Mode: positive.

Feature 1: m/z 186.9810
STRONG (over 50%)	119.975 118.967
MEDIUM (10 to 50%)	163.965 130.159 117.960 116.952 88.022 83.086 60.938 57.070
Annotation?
Reads as inorganic or metal-containing ion. Retention 360 s.

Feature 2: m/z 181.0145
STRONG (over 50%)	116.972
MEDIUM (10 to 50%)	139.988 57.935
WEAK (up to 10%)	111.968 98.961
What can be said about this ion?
Reads as inorganic or metal-containing ion. Retention 365 s.

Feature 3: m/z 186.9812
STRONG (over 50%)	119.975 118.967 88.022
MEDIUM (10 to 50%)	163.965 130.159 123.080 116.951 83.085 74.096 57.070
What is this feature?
Reads as inorganic or metal-containing ion. Retention 333 s.

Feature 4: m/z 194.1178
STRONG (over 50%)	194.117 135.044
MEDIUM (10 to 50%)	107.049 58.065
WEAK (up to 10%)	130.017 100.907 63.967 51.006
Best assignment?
Tentatively (4-carboxyphenyl)methyl-trimethylazanium, C[N+](C)(C)Cc1ccc(C(=O)O)cc1 (C11H16NO2, [M]+). Retention 306 s.
Structure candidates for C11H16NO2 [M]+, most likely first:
  (4-carboxyphenyl)methyl-trimethylazanium, C[N+](C)(C)Cc1ccc(C(=O)O)cc1, p=57%
  (3-carboxyphenyl)methyl-trimethylazanium, C[N+](C)(C)Cc1cccc(C(=O)O)c1, p=6%
  something else, p=37%
Fragment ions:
  58.065 C3H8N+
  107.049 C7H7O+
  135.044 C8H7O2+
  194.117 precursor

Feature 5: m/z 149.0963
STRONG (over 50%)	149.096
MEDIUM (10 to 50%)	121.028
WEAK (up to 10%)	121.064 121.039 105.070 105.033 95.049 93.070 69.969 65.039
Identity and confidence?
Composition C10H13O+; not identified further. Retention 307 s.
Structure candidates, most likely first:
  4-butoxyphenol, CCCCOc1ccc(O)cc1 as [M+H-H2O]+, p=12%
  Cuminaldehyde, CC(C)c1ccc(C=O)cc1 as [M+H]+, p=4%
  something else, p=84%
Fragment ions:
  65.039 C5H5+
  93.070 C7H9+
  95.049 C6H7O+
  105.033 C7H5O+
  105.070 C8H9+
  121.064 C8H9O+
  149.096 precursor

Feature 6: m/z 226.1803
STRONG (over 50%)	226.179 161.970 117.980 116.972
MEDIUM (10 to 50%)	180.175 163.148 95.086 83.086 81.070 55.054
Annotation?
Composition C13H24NO2+; not identified further. This scan alone may not settle the call. Retention 328 s.
Fragment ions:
  55.054 C4H7+
  81.070 C6H9+
  83.086 C6H11+
  95.086 C7H11+
  163.148 C12H19+
  180.175 C12H22N+
  226.179 precursor

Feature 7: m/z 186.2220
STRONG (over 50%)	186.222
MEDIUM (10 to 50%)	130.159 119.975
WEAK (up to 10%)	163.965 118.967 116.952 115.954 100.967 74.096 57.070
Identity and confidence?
Composition C12H28N+; not identified further. Retention 324 s.

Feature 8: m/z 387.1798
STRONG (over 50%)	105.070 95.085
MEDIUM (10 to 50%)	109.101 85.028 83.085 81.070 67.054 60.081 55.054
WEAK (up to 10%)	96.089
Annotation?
Best ion formula, uncertain: C22H27O6+. This scan alone may not settle the call. Retention 365 s.
Fragment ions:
  55.054 C4H7+
  67.054 C5H7+
  81.070 C6H9+
  83.085 C6H11+
  85.028 C4H5O2+
  95.085 C7H11+
  105.070 C8H9+
  109.101 C8H13+

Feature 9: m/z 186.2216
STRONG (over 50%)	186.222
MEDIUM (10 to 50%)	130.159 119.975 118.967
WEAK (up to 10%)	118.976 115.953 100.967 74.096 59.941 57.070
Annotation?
Composition C12H28N+; not identified further. Retention 364 s.

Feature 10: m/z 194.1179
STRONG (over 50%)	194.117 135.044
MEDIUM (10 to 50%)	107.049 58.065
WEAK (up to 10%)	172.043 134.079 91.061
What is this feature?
Tentatively (4-carboxyphenyl)methyl-trimethylazanium, C[N+](C)(C)Cc1ccc(C(=O)O)cc1 (C11H16NO2, [M]+). Retention 360 s.
Structure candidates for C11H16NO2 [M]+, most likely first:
  (4-carboxyphenyl)methyl-trimethylazanium, C[N+](C)(C)Cc1ccc(C(=O)O)cc1, p=57%
  (3-carboxyphenyl)methyl-trimethylazanium, C[N+](C)(C)Cc1cccc(C(=O)O)c1, p=6%
  something else, p=37%
Fragment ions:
  58.065 C3H8N+
  107.049 C7H7O+
  135.044 C8H7O2+
  194.117 precursor

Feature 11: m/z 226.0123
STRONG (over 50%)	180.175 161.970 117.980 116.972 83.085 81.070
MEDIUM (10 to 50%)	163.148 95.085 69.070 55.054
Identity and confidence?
Reads as inorganic or metal-containing ion. This scan alone may not settle the call. Retention 330 s.

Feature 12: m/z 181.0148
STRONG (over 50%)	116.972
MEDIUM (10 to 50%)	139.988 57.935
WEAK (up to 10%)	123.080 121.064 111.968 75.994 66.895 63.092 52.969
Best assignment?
Reads as inorganic or metal-containing ion. Retention 296 s.

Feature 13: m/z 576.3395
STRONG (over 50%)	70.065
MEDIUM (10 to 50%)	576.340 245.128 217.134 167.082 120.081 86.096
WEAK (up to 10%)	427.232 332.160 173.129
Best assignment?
[M+H]+ of C29H45N5O7; a weak lead is CCC(C)C(NC(=O)C(CO)NC(=O)C1CCCN1C(=O)C(CC(C)C)NC(=O)C(N)Cc1ccccc1)C(=O)O or something close to it. Class: Polypeptides. Retention 297 s.
Fragment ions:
  70.065 C4H8N+
  86.096 C5H12N+
  120.081 C8H10N+
  167.082 C8H11N2O2+
  173.129 C8H17N2O2+
  217.134 C13H17N2O+
  245.128 C14H17N2O2+
  332.160 C17H22N3O4+
  576.340 precursor

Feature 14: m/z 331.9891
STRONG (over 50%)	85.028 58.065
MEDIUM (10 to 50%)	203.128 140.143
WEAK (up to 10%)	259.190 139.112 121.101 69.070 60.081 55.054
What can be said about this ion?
By mass alone: 85.028 C4H5O2+, 69.070 C5H9+, 60.081 C3H10N+, 58.065 C3H8N+, 55.054 C4H7+. Commonly read as 85.028 (the acylcarnitine marker), though other structures fit. Retention 307 s.

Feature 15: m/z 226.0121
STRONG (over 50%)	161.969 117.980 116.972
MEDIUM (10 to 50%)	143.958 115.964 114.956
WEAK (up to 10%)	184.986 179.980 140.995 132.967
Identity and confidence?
Reads as inorganic or metal-containing ion. Retention 363 s.

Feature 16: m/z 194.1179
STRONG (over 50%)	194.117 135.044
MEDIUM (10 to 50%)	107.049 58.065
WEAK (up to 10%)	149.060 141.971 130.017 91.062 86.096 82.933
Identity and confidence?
Tentatively (4-carboxyphenyl)methyl-trimethylazanium, C[N+](C)(C)Cc1ccc(C(=O)O)cc1 (C11H16NO2, [M]+). Retention 328 s.
Structure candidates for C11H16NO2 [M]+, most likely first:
  (4-carboxyphenyl)methyl-trimethylazanium, C[N+](C)(C)Cc1ccc(C(=O)O)cc1, p=55%
  (3-carboxyphenyl)methyl-trimethylazanium, C[N+](C)(C)Cc1cccc(C(=O)O)c1, p=6%
  something else, p=39%
Fragment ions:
  58.065 C3H8N+
  86.096 C5H12N+
  107.049 C7H7O+
  135.044 C8H7O2+
  149.060 C9H9O2+
  194.117 precursor

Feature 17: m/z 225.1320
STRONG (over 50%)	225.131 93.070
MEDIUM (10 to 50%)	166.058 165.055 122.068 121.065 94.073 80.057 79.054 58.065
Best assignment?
Losses from the precursor: C3H9N to 166.058. By mass alone: 121.065 C8H9O+, 93.070 C7H9+, 79.054 C6H7+, 58.065 C3H8N+. Retention 329 s.

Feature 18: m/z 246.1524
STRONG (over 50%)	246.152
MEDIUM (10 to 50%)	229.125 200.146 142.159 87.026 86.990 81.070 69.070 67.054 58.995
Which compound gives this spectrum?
Tentatively 2-octyl-1,3-thiazolidine-4-carboxylic acid, CCCCCCCCC1NC(C(=O)O)CS1 (C12H23NO2S, [M+H]+). Class: Carboxylic acids and derivatives. Retention 347 s.
Structure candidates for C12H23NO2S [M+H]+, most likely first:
  2-octyl-1,3-thiazolidine-4-carboxylic acid, CCCCCCCCC1NC(C(=O)O)CS1, p=70%
  something else, p=30%
Fragment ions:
  58.995 C2H3S+
  67.054 C5H7+
  69.070 C5H9+
  81.070 C6H9+
  86.990 C3H3OS+
  87.026 C4H7S+
  142.159 C9H20N+
  200.146 C11H22NS+
  229.125 C12H21O2S+
  246.152 precursor

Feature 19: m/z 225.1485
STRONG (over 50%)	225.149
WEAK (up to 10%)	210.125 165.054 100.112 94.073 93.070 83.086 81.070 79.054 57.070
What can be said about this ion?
C13H21O3+; most likely C13H20O3 as [M+H]+. No structure assigned. Retention 365 s.
Fragment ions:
  57.070 C4H9+
  79.054 C6H7+
  81.070 C6H9+
  83.086 C6H11+
  93.070 C7H9+
  210.125 C12H18O3+•
  225.149 precursor

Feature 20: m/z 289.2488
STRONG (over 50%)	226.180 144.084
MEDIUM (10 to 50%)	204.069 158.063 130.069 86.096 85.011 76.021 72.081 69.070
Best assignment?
Best ion formula, uncertain: C15H33N2O3+. Retention 330 s.
Fragment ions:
  69.070 C5H9+
  72.081 C4H10N+
  86.096 C5H12N+
  226.180 C13H24NO2+

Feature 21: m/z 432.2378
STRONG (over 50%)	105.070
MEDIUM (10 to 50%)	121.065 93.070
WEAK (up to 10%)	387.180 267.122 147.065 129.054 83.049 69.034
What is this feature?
Best ion formula, uncertain: C24H34NO6+. Retention 362 s.
Fragment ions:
  69.034 C4H5O+
  93.070 C7H9+
  105.070 C8H9+
  121.065 C8H9O+
  147.065 C6H11O4+
  267.122 C14H19O5+
  387.180 C22H27O6+

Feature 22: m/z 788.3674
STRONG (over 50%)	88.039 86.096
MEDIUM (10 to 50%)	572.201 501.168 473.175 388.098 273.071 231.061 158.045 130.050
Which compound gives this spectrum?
Best ion formula, uncertain: C33H54N7O15+. Retention 296 s.
Fragment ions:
  86.096 C5H12N+
  88.039 C3H6NO2+
  130.050 C5H8NO3+
  158.045 C6H8NO4+
  231.061 C8H11N2O6+
  273.071 C10H13N2O7+
  501.168 C16H29N4O14+

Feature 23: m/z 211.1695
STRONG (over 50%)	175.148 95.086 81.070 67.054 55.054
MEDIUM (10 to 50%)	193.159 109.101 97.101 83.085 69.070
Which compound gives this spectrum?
Likely the lipid FA 13:1;O (C13H24O3, [M+H-H2O]+). Retention 356 s.
Fragment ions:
  55.054 C4H7+
  67.054 C5H7+
  69.070 C5H9+
  81.070 C6H9+
  83.085 C6H11+
  95.086 C7H11+
  97.101 C7H13+
  109.101 C8H13+
  175.148 C13H19+
  193.159 C13H21O+

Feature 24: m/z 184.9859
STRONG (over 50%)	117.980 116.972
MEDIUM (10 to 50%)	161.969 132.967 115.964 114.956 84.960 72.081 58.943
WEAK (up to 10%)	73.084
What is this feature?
Reads as inorganic or metal-containing ion. Retention 304 s.

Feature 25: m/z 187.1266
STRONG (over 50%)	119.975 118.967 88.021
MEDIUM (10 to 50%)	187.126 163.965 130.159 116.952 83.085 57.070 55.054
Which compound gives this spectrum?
[M+H]+ of C9H18N2S, probably 3-cyclohexyl-1,1-dimethylthiourea, CN(C)C(=S)NC1CCCCC1. Retention 334 s.

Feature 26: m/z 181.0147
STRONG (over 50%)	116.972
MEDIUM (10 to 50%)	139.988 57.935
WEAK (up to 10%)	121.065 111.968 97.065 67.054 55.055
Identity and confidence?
Reads as inorganic or metal-containing ion. Retention 329 s.

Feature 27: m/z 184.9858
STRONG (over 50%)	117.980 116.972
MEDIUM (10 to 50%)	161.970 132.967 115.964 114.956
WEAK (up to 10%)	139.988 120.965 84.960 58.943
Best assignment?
Reads as inorganic or metal-containing ion. Retention 343 s.

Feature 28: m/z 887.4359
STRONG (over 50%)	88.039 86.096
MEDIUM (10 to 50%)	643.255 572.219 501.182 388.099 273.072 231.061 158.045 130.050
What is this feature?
C38H63N8O16+; most likely C38H62N8O16 as [M+H]+. No structure assigned. Class: Carboxylic acids and derivatives. Retention 316 s.
Fragment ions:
  86.096 C5H12N+
  88.039 C3H6NO2+
  130.050 C5H8NO3+
  158.045 C6H8NO4+
  231.061 C8H11N2O6+

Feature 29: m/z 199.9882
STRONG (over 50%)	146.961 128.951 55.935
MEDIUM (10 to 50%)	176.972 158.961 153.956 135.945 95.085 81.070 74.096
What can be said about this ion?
Reads as inorganic or metal-containing ion. Retention 312 s.

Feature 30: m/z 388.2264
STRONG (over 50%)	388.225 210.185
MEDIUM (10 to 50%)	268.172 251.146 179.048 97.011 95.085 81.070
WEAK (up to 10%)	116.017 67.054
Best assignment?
Candidate ion formulas, none certain: C18H34N3O4S+, score 0.88. Top candidate: [M+H]+ of C18H33N3O4S. Assuming C18H34N3O4S+: main product ions: 268.172 C15H26NOS+, 251.146 C15H23OS+, 210.185 C13H24NO+, 116.017 C4H6NOS+, 97.011 C5H5S+, 95.085 C7H11+, 81.070 C6H9+, 67.054 C5H7+. Retention 314 s.

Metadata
Organism or sample type: Homo sapiens
Acquired on: Q Exactive
Clinical group: cystic fibrosis
Treatment: before Trikafta
Title: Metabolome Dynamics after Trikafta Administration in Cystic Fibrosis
Keywords: Cystic fibrosis, TRIKAFTA
